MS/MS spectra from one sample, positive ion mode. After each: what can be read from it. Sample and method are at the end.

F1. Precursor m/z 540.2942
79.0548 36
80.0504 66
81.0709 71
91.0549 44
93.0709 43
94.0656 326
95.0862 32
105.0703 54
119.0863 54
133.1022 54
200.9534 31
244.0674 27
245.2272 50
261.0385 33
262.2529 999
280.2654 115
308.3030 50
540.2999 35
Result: C24H47NO10P+; most likely C24H46NO10P as [M+H]+. No structure assigned. RT = 4.7 min.
Peak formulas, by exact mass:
  540.2999: C24H47NO10P+ (precursor)
  280.2654: C18H34NO+
  262.2529: C18H32N+
  245.2272: C18H29+
  133.1022: C10H13+
  119.0863: C9H11+
  105.0703: C8H9+
  94.0656: C6H8N+
  93.0709: C7H9+
  91.0549: C7H7+
  81.0709: C6H9+
  80.0504: C5H6N+

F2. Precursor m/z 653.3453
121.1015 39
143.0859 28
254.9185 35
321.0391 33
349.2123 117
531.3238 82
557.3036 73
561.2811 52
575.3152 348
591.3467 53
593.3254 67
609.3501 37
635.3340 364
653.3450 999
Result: Neutral losses: C2H4O2 to 593.3254. Tentative formulas, best first: C36H49N2O9+ (score 0.42, explains 85%). RT = 8.4 min

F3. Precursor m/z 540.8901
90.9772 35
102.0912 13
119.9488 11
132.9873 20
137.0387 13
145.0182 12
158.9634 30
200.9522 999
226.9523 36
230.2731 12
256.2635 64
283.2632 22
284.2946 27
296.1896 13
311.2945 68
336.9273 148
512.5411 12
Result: Reads as inorganic or metal-containing ion. RT = 10.6 min

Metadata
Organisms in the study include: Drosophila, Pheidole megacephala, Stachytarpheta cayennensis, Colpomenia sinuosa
MS platform: Q Exactive
Material: insect
Extract: methanol-water (4:1)
Latitude and longitude as deposited: 21.64 N, 158.07 W
Method: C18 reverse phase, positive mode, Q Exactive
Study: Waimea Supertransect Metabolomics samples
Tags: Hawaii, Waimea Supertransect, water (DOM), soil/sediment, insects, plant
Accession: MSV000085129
